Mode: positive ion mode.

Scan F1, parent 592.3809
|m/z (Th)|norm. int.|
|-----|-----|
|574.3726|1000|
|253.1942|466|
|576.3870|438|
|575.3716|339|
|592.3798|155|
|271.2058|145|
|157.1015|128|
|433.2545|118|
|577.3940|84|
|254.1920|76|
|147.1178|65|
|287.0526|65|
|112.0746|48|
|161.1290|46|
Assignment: Likely formula C33H53NO8 ([M+H]+, ion C33H54NO8+). RT 2.2 min.
Peak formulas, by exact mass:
592.3798 C33H54NO8+ precursor
574.3726 C33H52NO7+ (loss of H2O)
271.2058 C19H27O+
253.1942 C19H25+
157.1015 C12H13+
112.0746 C6H10NO+

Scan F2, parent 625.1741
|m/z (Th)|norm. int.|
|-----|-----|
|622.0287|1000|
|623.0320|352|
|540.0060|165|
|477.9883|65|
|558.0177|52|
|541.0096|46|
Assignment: Composition C28H33O16+; not identified further. Much of the strong signal is not assigned to this ion. RT 2.2 min.

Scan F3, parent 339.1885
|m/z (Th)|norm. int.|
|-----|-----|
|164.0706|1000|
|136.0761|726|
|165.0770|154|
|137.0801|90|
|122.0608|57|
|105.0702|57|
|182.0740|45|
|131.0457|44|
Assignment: Small ions: 136.0761 C8H10NO+, 105.0702 C8H9+. Often a marker: 136.0761 (tyrosine immonium); isomers are possible. Candidate ion formulas, none certain: C17H27N2O5+ (57% of fragment height). RT 2.6 min.

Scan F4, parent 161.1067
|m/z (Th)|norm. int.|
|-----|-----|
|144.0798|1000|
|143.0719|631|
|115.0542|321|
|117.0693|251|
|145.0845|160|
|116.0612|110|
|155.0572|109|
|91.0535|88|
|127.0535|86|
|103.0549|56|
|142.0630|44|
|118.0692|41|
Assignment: Likely Tryptamine, NCCc1c[nH]c2ccccc12 (C10H12N2, [M+H]+). Class: Indoles and derivatives. RT 0.9 min.
Possible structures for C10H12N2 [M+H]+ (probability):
0.83 Tryptamine, NCCc1c[nH]c2ccccc12
0.17 other
Peak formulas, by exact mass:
144.0798 C10H10N+ (loss of NH3)
143.0719 C10H9N+•
117.0693 C9H9+ (loss of CH4N2)
116.0612 C9H8+•
115.0542 C9H7+ (loss of CH6N2)
103.0549 C8H7+ (loss of C2H6N2)
91.0535 C7H7+ (loss of C3H6N2)

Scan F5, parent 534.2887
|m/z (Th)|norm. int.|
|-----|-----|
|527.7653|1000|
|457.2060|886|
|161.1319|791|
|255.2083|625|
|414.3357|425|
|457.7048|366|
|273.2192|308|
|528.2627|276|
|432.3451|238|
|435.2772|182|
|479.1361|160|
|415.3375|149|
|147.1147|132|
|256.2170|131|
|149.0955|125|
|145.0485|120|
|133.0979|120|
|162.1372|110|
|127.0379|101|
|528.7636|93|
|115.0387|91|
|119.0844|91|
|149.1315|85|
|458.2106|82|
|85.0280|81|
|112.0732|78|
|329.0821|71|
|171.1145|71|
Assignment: Small ions: 161.1319 C12H17+, 149.1315 C11H17+, 115.0387 C5H7O3+, 85.0280 C4H5O2+. RT 2.4 min.

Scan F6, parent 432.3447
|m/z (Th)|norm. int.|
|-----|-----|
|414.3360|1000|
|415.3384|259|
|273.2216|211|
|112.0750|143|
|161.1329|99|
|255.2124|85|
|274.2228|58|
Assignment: Tentative composition C27H46NO3+. Another ion of the same compound would help confirm this. RT 2.3 min.
Peak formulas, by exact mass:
414.3360 C27H44NO2+ (loss of H2O)
273.2216 C19H29O+
161.1329 C12H17+
112.0750 C6H10NO+

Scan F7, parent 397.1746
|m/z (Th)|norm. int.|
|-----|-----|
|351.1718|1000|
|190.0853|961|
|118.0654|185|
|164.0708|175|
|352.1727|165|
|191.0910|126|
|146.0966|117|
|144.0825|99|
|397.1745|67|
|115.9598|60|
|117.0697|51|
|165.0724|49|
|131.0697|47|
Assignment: [M+H]+ of C22H24N2O5; a weak lead is Benazeprilat, O=C(O)CN1C(=O)C(NC(CCc2ccccc2)C(=O)O)CCc2ccccc21 or something close to it. RT 2.3 min.
Possible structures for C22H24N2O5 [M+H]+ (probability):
0.59 Benazeprilat, O=C(O)CN1C(=O)C(NC(CCc2ccccc2)C(=O)O)CCc2ccccc21
0.41 other
Peak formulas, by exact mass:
397.1745 C22H25N2O5+ precursor
190.0853 C11H12NO2+
164.0708 C9H10NO2+
146.0966 C10H12N+
131.0697 C6H11O3+
118.0654 C8H8N+
117.0697 C9H9+

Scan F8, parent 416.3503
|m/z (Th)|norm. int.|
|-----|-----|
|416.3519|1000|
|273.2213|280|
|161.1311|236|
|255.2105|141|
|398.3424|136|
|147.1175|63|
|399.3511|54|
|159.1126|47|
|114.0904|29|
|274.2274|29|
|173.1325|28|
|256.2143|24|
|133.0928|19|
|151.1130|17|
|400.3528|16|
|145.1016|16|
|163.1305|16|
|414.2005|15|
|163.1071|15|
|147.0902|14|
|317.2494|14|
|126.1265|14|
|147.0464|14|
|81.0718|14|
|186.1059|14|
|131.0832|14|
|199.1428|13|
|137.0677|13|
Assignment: Tentatively Tomatidine, CC1CCC2(NC1)OC1CC3C4CCC5CC(O)CCC5(C)C4CCC3(C)C1C2C (C27H45NO2, [M+H]+). A better scan would help confirm this. RT 2.6 min.
Possible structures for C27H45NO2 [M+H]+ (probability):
0.52 Tomatidine, CC1CCC2(NC1)OC1CC3C4CCC5CC(O)CCC5(C)C4CCC3(C)C1C2C
0.48 other
Peak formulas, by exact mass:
416.3519 C27H46NO2+ precursor
398.3424 C27H44NO+ (loss of H2O)
273.2213 C19H29O+
255.2105 C19H27+
173.1325 C13H17+
147.1175 C11H15+
145.1016 C11H13+
126.1265 C8H16N+
114.0904 C6H12NO+

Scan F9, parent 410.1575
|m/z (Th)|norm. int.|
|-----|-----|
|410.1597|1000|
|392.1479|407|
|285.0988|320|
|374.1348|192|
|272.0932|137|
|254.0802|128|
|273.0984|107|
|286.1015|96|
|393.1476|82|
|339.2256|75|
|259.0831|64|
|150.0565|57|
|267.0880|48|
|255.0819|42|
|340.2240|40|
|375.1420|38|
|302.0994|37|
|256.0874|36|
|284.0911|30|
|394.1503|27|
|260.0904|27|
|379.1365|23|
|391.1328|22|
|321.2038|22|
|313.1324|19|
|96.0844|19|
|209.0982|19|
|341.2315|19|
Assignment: Tentative composition C23H24NO6+. RT 2.2 min.
Peak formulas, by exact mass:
410.1597 C23H24NO6+ precursor
392.1479 C23H22NO5+ (loss of H2O)
285.0988 C16H15NO4+•
284.0911 C16H14NO4+
273.0984 C15H15NO4+•
267.0880 C16H13NO3+•
260.0904 C14H14NO4+
259.0831 C14H13NO4+•
254.0802 C15H12NO3+

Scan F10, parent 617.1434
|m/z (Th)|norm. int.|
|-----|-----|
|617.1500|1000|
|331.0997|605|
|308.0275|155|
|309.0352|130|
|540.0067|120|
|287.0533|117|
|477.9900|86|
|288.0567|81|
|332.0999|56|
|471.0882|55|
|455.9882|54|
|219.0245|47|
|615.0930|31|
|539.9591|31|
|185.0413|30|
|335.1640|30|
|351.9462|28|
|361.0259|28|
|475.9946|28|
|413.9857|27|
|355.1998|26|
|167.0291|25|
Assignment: Likely kaempferol-3-O-rutinoside, CC1OC(OCC2OC(Oc3c(-c4ccc(O)cc4)oc4cc(O)cc(O)c4c3=O)C(O)C(O)C2O)C(O)C(O)C1O or a close isomer (C27H30O15, [M+Na]+). RT 2.1 min.
Possible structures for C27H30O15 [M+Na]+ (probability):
0.70 kaempferol-3-O-rutinoside, CC1OC(OCC2OC(Oc3c(-c4ccc(O)cc4)oc4cc(O)cc(O)c4c3=O)C(O)C(O)C2O)C(O)C(O)C1O
0.04 Kaempferol-7-O-neohesperidoside, CC1OC(OC2C(Oc3c(-c4ccc(O)cc4)oc4cc(O)cc(O)c4c3=O)OC(CO)C(O)C2O)C(O)C(O)C1O
0.04 CC1OC(OCC2OC(Oc3c(-c4ccc(O)c(O)c4)oc4cccc(O)c4c3=O)C(O)C(O)C2O)C(O)C(O)C1O
0.22 other
Peak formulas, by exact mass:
617.1500 C27H30NaO15+ precursor
471.0882 C21H20NaO11+
361.0259 C9H13O15+
335.1640 C22H23O3+
331.0997 C12H20NaO9+
309.0352 C15H10NaO6+
308.0275 C15H9NaO6+•
185.0413 C6H10NaO5+

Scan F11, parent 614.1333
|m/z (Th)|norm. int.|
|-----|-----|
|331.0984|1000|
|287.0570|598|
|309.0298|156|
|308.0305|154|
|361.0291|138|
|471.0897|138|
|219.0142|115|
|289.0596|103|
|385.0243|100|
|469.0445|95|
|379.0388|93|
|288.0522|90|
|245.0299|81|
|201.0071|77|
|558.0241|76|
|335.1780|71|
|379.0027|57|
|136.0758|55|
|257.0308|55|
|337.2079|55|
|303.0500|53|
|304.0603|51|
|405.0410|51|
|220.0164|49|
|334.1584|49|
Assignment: Small ions: 136.0758 C8H10NO+. RT 2.1 min.

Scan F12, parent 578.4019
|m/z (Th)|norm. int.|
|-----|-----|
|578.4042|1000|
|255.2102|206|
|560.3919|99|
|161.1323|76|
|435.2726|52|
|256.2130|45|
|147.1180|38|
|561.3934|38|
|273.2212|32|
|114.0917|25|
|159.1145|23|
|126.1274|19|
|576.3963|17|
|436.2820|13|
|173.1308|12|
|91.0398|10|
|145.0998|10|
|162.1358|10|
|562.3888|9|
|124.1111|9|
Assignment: [M+H]+ of C33H55NO7; a weak lead is CC1CCC2(NC1)OC1CC3C4CCC5CC(OC6OC(CO)C(O)C(O)C6O)CCC5(C)C4CCC3(C)C1C2C or something close to it. Class: Steroids and steroid derivatives. RT 2.6 min.
Possible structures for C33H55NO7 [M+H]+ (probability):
0.41 CC1CCC2(NC1)OC1CC3C4CCC5CC(OC6OC(CO)C(O)C(O)C6O)CCC5(C)C4CCC3(C)C1C2C
0.59 other
Peak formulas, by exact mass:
578.4042 C33H56NO7+ precursor
560.3919 C33H54NO6+ (loss of H2O)
435.2726 C25H39O6+
273.2212 C19H29O+
255.2102 C19H27+
161.1323 C12H17+
126.1274 C8H16N+
124.1111 C8H14N+
114.0917 C6H12NO+
91.0398 C3H7O3+

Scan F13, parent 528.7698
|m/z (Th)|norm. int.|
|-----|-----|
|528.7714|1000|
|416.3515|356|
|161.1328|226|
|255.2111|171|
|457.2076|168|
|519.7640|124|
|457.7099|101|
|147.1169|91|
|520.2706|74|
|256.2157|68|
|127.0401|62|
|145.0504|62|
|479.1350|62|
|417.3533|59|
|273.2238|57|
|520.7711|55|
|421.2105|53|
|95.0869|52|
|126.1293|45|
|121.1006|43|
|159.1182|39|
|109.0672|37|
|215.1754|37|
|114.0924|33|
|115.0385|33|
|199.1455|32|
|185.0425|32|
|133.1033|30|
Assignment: Small ions: 161.1328 C12H17+, 147.1169 C11H15+, 121.1006 C9H13+, 115.0385 C5H7O3+. RT 2.6 min.

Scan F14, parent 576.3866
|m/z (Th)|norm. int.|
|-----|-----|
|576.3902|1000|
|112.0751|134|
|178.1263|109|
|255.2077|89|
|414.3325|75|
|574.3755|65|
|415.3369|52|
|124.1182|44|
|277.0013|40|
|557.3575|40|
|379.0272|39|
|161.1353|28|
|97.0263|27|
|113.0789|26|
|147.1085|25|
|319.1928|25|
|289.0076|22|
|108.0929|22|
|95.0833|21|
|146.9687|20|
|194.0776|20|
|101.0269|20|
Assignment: Composition C33H54NO7+; not identified further. A better scan would help confirm this. RT 2.3 min.

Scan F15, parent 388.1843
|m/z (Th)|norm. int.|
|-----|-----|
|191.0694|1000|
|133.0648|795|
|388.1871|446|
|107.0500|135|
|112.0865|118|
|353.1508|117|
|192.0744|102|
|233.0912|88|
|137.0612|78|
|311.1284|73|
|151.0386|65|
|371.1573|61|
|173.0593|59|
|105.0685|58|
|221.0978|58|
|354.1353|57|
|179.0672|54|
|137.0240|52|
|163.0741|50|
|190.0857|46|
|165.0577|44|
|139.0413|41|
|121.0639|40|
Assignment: Likely formula C20H25N3O5 ([M+H]+, ion C20H26N3O5+). RT 2.3 min.
Peak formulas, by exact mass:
388.1871 C20H26N3O5+ precursor
311.1284 C19H19O4+ (loss of CH7N3O)
233.0912 C12H13N2O3+
191.0694 C11H11O3+
190.0857 C11H12NO2+
173.0593 C11H9O2+
163.0741 C10H11O2+
151.0386 C8H7O3+
137.0240 C7H5O3+
133.0648 C9H9O+
121.0639 C8H9O+
112.0865 C5H10N3+

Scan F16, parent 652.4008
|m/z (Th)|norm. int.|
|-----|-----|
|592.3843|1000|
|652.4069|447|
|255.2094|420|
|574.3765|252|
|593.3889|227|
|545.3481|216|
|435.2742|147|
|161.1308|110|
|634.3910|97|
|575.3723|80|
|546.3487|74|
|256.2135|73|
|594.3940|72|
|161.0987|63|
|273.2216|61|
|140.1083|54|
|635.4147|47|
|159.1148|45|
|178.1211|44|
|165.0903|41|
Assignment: Likely formula C35H57NO10 ([M+H]+, ion C35H58NO10+). RT 2.6 min.
Possible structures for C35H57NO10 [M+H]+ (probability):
0.21 CC(=O)OC1CC(CO)CNC12OC1CC3C4CCC5CC(OC6OC(CO)C(O)C(O)C6O)CCC5(C)C4CCC3(C)C1C2C (in silico)
0.79 other
Peak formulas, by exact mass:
652.4069 C35H58NO10+ precursor
634.3910 C35H56NO9+ (loss of H2O)
592.3843 C33H54NO8+ (loss of C2H4O2)
545.3481 C32H49O7+
435.2742 C25H39O6+
273.2216 C19H29O+
255.2094 C19H27+
165.0903 C10H13O2+

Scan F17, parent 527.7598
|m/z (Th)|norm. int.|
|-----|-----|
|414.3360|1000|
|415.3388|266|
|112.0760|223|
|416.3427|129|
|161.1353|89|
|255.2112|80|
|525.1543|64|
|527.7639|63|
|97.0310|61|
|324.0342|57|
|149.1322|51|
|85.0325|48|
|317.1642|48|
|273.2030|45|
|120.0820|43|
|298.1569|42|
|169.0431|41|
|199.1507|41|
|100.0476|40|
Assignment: Small ions: 149.1322 C11H17+, 112.0760 C6H10NO+. RT 2.3 min.

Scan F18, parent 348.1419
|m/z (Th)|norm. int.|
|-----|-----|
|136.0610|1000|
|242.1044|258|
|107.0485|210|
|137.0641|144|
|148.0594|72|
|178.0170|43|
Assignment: Likely formula C19H17N5O2 ([M+H]+, ion C19H18N5O2+). RT 2.6 min.
Peak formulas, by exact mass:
242.1044 C14H14N2O2+•
136.0610 C5H6N5+
107.0485 C7H7O+

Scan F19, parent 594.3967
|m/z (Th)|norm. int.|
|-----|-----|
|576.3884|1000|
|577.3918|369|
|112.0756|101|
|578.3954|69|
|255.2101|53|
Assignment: Tentative composition C33H56NO8+. RT 2.3 min.
Peak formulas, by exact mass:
576.3884 C33H54NO7+ (loss of H2O)
255.2101 C19H27+
112.0756 C6H10NO+

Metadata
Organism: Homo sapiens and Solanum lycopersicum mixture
Instrument: maXis
Study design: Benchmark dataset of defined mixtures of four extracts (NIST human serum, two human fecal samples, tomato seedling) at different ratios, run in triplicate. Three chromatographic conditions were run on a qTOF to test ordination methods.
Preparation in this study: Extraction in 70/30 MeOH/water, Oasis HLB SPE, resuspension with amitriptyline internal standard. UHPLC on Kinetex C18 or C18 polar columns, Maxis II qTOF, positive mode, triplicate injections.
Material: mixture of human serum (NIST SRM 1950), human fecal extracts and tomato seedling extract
Serum percent: 0
Extract: 70/30 methanol/water, SPE Oasis HLB
Dataset: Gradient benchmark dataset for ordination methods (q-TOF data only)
